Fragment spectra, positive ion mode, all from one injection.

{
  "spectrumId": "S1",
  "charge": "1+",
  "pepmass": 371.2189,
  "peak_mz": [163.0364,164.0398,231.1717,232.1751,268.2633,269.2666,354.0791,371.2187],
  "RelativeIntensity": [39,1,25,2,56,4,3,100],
  "ion": ["C7H8NaO3+","","C14H24NaO+","","","","","C21H32NaO4+ (precursor)"]
}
Best ion formula, uncertain: C21H32NaO4+. (p = 0.80). Eluted at 0.9 min.

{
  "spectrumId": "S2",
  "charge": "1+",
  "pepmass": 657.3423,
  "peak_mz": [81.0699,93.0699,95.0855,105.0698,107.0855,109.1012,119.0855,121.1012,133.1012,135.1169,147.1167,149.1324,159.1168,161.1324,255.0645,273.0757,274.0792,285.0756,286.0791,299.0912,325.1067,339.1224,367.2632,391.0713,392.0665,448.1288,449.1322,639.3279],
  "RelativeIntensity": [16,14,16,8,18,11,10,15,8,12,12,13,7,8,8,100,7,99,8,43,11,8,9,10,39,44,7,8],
  "ion": ["C6H9+","C7H9+","C7H11+","C8H9+","C8H11+","C8H13+","C9H11+","","C10H13+","C10H15+","C11H15+","C11H17+","C12H15+","C12H17+","C15H11O4+","C15H13O5+","","C16H13O5+","","C17H15O5+","C19H17O5+","C20H19O5+","C25H35O2+","","","","",""]
}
Best ion formula, uncertain: C40H49O8+. (p = 0.57). Eluted at 0.9 min.

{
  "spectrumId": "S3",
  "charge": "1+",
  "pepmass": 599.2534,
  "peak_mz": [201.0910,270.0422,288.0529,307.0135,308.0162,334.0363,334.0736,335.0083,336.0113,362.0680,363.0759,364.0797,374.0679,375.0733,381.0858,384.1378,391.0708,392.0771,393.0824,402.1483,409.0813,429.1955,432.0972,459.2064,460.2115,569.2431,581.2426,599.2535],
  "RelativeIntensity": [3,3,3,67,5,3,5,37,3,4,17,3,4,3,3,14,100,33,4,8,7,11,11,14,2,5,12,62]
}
Mass differences fit H2O to 581.2426. Ranked ion formulas (unconfirmed): C30H39N4O7S+, score 0.30. Eluted at 0.9 min.

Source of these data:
Acquired on: Q Exactive
Method: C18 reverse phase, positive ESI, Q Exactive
Run type: pooled QC
Dataset: Chemical and Genetic Fungal Diversity
